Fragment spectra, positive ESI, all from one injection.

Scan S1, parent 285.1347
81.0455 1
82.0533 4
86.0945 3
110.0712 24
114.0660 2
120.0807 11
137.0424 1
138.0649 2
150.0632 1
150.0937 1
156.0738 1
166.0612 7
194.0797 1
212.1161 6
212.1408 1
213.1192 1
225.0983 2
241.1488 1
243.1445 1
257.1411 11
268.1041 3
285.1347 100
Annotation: [M+H]+ of C15H16N4O2; a weak lead is CYCLO(-HIS-PHE), O=C1NC(Cc2cnc[nH]2)C(=O)NC1Cc1ccccc1 or something close to it. Likely class: Carboxylic acids and derivatives. tR 50 s.
Ranked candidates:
  CYCLO(-HIS-PHE), O=C1NC(Cc2cnc[nH]2)C(=O)NC1Cc1ccccc1 as [M+H]+ 0.68
  Phe-his, NC(Cc1ccccc1)C(=O)NC(Cc1cnc[nH]1)C(=O)O as [M+H-H2O]+ 0.09
  something else 0.23
Assigned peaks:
  81.0455 C4H5N2+
  110.0712 C5H8N3+
  114.0660 C4H8N3O+
  138.0649 C6H8N3O+
  166.0612 C7H8N3O2+
  212.1161 C13H14N3+
  285.1347 C15H17N4O2+ precursor

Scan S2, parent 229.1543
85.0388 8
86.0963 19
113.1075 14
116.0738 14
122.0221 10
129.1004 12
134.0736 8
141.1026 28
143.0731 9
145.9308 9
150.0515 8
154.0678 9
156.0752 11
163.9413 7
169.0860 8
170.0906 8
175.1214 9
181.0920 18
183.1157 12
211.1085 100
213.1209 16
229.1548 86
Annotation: Best ion formula, uncertain: C11H21N2O3+. Some main peaks are unassigned, so the spectrum may be mixed. tR 44 s.

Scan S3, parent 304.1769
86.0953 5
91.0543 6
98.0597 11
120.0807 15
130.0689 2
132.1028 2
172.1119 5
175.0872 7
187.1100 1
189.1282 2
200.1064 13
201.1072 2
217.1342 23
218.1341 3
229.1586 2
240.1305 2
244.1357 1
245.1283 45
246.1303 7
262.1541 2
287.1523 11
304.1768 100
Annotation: Likely N=C(N)NCCCC1NC(=O)C(Cc2ccccc2)NC1=O or a close isomer (C15H21N5O2, [M+H]+). Likely class: Carboxylic acids and derivatives. tR 50 s.
Ranked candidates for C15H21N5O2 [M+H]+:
  N=C(N)NCCCC1NC(=O)C(Cc2ccccc2)NC1=O 0.73
  something else 0.27
Assigned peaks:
  86.0953 C5H12N+
  91.0543 C7H7+
  98.0597 C5H8NO+
  172.1119 C12H14N+
  175.0872 C10H11N2O+
  200.1064 C13H14NO+
  217.1342 C13H17N2O+
  245.1283 C14H17N2O2+
  262.1541 C14H20N3O2+
  304.1768 C15H22N5O2+ precursor

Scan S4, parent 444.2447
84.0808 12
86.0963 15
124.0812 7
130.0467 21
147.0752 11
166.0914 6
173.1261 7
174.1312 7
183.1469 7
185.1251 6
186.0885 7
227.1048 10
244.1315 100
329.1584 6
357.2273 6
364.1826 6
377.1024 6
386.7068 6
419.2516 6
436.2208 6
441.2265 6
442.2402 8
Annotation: Likely formula C19H33N5O7 ([M+H]+, ion C19H34N5O7+). This scan alone may not settle the call. tR 59 s.
Assigned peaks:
  84.0808 C5H10N+
  86.0963 C5H12N+
  147.0752 C5H11N2O3+
  244.1315 C15H18NO2+
  364.1826 C13H26N5O7+

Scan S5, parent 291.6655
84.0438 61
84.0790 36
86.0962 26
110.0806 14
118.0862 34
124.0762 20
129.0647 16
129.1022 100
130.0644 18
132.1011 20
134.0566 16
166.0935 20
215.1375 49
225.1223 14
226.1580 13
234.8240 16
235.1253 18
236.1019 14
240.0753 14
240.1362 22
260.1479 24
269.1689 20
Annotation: Fragments with one fitting formula: 86.0962 C5H12N+, 84.0438 C4H6NO+. Commonly read as 86.0962 (leucine or isoleucine immonium), 84.0438 (glutamate or glutamine fragment), though other structures fit. tR 48 s.

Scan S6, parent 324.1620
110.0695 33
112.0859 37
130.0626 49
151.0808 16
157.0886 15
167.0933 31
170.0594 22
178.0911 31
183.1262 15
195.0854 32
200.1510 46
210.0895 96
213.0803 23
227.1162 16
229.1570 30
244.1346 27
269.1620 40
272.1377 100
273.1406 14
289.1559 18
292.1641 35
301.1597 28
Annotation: Best ion formula, uncertain: C20H22NO3+. This scan alone may not settle the call. Some main peaks are unassigned, so the spectrum may be mixed. tR 54 s.

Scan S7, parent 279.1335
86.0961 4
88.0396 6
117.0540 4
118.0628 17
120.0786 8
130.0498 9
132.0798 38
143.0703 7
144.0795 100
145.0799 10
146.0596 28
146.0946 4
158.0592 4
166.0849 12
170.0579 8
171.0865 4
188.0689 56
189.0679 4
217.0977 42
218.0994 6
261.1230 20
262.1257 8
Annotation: [M+H]+ of C14H18N2O4; a weak lead is CC(NC(Cc1c[nH]c2ccccc12)C(=O)O)C(O)O or something close to it. tR 56 s.
Ranked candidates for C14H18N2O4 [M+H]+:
  CC(NC(Cc1c[nH]c2ccccc12)C(=O)O)C(O)O 0.10
  something else 0.90
Assigned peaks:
  86.0961 C5H12N+
  88.0396 C3H6NO2+
  130.0498 C5H8NO3+
  132.0798 C9H10N+
  143.0703 C7H11O3+
  144.0795 C10H10N+
  146.0596 C9H8NO+
  166.0849 C9H12NO2+
  188.0689 C11H10NO2+
  217.0977 C12H13N2O2+
  261.1230 C14H17N2O3+

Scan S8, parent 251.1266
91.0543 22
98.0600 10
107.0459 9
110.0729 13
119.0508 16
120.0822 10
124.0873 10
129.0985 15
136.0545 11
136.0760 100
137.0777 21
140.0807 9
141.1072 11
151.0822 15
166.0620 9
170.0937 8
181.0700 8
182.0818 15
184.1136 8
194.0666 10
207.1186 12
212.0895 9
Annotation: Fragments with one fitting formula: 91.0543 C7H7+. Commonly read as 91.0543 (benzyl or tropylium), though other structures fit. tR 50 s.

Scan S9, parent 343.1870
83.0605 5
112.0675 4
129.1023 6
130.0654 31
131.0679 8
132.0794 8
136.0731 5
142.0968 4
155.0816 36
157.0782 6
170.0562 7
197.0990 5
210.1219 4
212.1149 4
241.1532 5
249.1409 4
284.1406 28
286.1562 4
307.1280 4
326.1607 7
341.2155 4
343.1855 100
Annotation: Best ion formula, uncertain: C17H23N6O2+. This scan alone may not settle the call. tR 59 s.
Ranked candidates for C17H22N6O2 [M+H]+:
  NC(N)=NCCCC1NC(=O)C(Cc2c[nH]c3ccccc23)NC1=O 0.11
  something else 0.89
Assigned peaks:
  83.0605 C4H7N2+
  129.1023 C6H13N2O+
  130.0654 C9H8N+
  132.0794 C9H10N+
  136.0731 C6H8N4+•
  142.0968 C6H12N3O+
  155.0816 C7H11N2O2+
  212.1149 C8H14N5O2+
  241.1532 C10H19N5O2+•
  284.1406 C16H18N3O2+
  286.1562 C16H20N3O2+
  326.1607 C17H20N5O2+
  343.1855 C17H23N6O2+ precursor

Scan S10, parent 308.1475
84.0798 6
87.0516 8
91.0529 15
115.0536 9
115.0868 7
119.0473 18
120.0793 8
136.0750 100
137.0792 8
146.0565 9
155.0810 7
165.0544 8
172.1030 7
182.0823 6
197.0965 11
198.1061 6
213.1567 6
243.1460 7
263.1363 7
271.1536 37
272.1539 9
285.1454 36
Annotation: Likely formula C16H21NO5 ([M+H]+, ion C16H22NO5+). This scan alone may not settle the call. tR 61 s.
Ranked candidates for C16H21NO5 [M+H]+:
  3-(4-hydroxyphenyl)-2-(3-oxoheptanoylamino)propanoic acid, CCCCC(=O)CC(=O)NC(Cc1ccc(O)cc1)C(=O)O 0.24
  something else 0.76
Assigned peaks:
  84.0798 C5H10N+
  91.0529 C7H7+
  115.0536 C9H7+
  136.0750 C8H10NO+
  165.0544 C9H9O3+
  197.0965 C14H13O+

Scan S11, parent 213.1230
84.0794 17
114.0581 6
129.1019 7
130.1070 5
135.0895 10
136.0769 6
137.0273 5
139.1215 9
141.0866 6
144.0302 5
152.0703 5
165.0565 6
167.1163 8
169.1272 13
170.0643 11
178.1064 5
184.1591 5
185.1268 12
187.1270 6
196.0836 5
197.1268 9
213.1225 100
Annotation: Best ion formula, uncertain: C10H17N2O3+. tR 46 s.

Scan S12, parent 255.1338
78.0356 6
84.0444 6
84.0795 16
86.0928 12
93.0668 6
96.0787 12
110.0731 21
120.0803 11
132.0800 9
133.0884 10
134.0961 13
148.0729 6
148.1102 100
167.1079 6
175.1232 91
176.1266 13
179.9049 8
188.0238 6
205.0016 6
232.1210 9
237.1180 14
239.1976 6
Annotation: [M+H]+ of C12H18N2O4; a weak lead is pyrraline, NC(CCCCn1c(C=O)ccc1CO)C(=O)O or something close to it. tR 46 s.
Ranked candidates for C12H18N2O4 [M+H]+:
  pyrraline, NC(CCCCn1c(C=O)ccc1CO)C(=O)O 0.48
  something else 0.52
Assigned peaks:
  84.0444 C4H6NO+
  84.0795 C5H10N+
  93.0668 C2H9N2O2+
  132.0800 C9H10N+
  133.0884 C9H11N+•
  134.0961 C9H12N+
  175.1232 C11H15N2+

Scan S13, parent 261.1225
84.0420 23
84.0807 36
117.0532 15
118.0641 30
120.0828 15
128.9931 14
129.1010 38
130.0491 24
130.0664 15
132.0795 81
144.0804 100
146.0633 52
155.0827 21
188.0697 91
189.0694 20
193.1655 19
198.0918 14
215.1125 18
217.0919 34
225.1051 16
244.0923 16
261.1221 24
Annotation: Likely formula C14H16N2O3 ([M+H]+, ion C14H17N2O3+). tR 58 s.
Ranked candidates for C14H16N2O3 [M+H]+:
  3-(1H-indol-3-yl)-2-(2-oxopropylamino)propanoic acid, CC(=O)CNC(Cc1c[nH]c2ccccc12)C(=O)O 0.15
  something else 0.85
Assigned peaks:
  84.0807 C5H10N+
  117.0532 C5H9O3+
  118.0641 C8H8N+
  129.1010 C6H13N2O+
  130.0491 C5H8NO3+
  132.0795 C9H10N+
  144.0804 C10H10N+
  188.0697 C11H10NO2+
  198.0918 C13H12NO+
  261.1221 C14H17N2O3+ precursor

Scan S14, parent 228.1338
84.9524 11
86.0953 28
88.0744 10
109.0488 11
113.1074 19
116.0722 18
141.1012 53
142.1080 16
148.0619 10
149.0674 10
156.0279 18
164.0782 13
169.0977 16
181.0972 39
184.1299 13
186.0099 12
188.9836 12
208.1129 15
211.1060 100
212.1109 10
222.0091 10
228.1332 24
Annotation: Likely formula C10H17N3O3 ([M+H]+, ion C10H18N3O3+). tR 44 s.
Ranked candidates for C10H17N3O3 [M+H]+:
  CC(C)CC1NC(=O)C(CC(N)=O)NC1=O 0.19
  Cordycedipeptide A, CCC(C)C1NC(=O)C(CC(N)=O)NC1=O 0.10
  something else 0.71
Assigned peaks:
  86.0953 C5H12N+
  88.0744 C4H10NO+
  113.1074 C6H13N2+
  141.1012 C7H13N2O+
  169.0977 C8H13N2O2+
  181.0972 C9H13N2O2+
  211.1060 C10H15N2O3+
  228.1332 C10H18N3O3+ precursor

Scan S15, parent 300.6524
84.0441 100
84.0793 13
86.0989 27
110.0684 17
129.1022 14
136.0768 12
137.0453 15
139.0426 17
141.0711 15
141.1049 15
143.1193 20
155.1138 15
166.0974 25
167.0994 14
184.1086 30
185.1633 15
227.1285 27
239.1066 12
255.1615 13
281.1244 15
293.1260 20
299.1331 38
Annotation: Fragments with one fitting formula: 84.0793 C5H10N+, 84.0441 C4H6NO+. Commonly read as 84.0441 (glutamate or glutamine fragment), though other structures fit. tR 45 s.

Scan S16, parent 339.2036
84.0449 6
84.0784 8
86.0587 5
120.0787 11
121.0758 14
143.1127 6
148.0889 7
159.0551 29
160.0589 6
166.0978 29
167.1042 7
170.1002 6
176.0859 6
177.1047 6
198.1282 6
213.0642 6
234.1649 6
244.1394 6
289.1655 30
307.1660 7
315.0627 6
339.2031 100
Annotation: Fragments with one fitting formula: 86.0587 C4H8NO+, 84.0449 C4H6NO+. Commonly read as 84.0449 (glutamate or glutamine fragment), though other structures fit. tR 44 s.

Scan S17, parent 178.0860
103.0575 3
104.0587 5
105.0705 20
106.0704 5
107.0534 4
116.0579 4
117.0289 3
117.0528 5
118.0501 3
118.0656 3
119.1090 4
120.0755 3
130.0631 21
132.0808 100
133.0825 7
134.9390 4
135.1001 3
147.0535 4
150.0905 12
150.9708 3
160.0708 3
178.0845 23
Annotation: Ion formula C10H12NO2+; adduct and structure open. This scan alone may not settle the call. tR 55 s.
Ranked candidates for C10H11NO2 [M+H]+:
  1,2,3,4-Tetrahydroisoquinoline-3-carboxylic acid, O=C(O)C1Cc2ccccc2CN1 0.17
  something else 0.83
Assigned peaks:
  105.0705 C8H9+
  132.0808 C9H10N+
  150.0905 C9H12NO+
  178.0845 C10H12NO2+ precursor

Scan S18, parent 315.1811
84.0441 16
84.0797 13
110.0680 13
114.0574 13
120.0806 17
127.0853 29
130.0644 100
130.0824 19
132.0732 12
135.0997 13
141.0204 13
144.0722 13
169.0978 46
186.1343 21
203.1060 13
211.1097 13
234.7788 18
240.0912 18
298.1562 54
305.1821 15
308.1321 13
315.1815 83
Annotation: Likely formula C17H22N4O2 ([M+H]+, ion C17H23N4O2+). This scan alone may not settle the call. tR 45 s.
Assigned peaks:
  84.0441 C4H6NO+
  84.0797 C5H10N+
  127.0853 C6H11N2O+
  130.0644 C9H8N+
  169.0978 C8H13N2O2+
  203.1060 C13H15O2+
  298.1562 C17H20N3O2+
  315.1815 C17H23N4O2+ precursor

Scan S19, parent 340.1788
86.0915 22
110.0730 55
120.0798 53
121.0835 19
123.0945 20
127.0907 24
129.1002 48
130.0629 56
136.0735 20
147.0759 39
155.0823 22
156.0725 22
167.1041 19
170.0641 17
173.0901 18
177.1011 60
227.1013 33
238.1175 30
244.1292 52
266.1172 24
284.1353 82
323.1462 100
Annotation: Best ion formula, uncertain: C18H22N5O2+. This scan alone may not settle the call. tR 58 s.

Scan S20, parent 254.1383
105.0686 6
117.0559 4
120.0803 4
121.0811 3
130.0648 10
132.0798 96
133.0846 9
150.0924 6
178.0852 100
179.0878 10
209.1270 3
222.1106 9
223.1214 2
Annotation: Likely formula C13H19NO4 ([M+H]+, ion C13H20NO4+). Likely class: Carboxylic acids and derivatives. tR 56 s.
Assigned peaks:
  105.0686 C8H9+
  130.0648 C9H8N+
  132.0798 C9H10N+
  178.0852 C10H12NO2+
  222.1106 C12H16NO3+

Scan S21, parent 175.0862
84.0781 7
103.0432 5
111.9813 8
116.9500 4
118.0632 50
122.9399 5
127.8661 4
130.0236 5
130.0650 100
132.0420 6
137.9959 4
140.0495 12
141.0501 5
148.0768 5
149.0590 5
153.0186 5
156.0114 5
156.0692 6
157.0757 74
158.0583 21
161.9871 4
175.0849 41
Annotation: Likely formula C10H10N2O ([M+H]+, ion C10H11N2O+). This scan alone may not settle the call. tR 46 s.
Ranked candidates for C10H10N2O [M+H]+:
  2-amino-1-(1H-indol-3-yl)ethanone, NCC(=O)c1c[nH]c2ccccc12 0.31
  something else 0.69
Assigned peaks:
  130.0650 C9H8N+
  140.0495 C10H6N+
  157.0757 C10H9N2+
  158.0583 C10H8NO+
  175.0849 C10H11N2O+ precursor

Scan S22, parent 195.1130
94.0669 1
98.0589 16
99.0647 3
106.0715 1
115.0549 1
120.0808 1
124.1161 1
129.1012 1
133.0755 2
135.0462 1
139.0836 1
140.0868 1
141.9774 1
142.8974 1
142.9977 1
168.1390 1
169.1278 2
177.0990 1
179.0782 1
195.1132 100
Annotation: Best ion formula, uncertain: C10H15N2O2+. tR 54 s.
Assigned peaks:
  98.0589 C5H8NO+
  115.0549 C9H7+
  129.1012 C6H13N2O+
  133.0755 C8H9N2+
  195.1132 C10H15N2O2+ precursor

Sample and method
Species named by the depositors: Homo sapiens
Acquired on: maXis
Preparation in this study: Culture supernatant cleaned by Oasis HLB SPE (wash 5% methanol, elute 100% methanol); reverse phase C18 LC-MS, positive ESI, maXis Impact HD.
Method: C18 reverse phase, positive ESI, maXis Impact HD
Material: culture supernatant
Medium: reinforced clostridial medium
Strain: Escherichia coli MS 115-1
Extract: SPE, 100% methanol elution
Setting: aerobic
Dataset: HMP cultures full set
Repository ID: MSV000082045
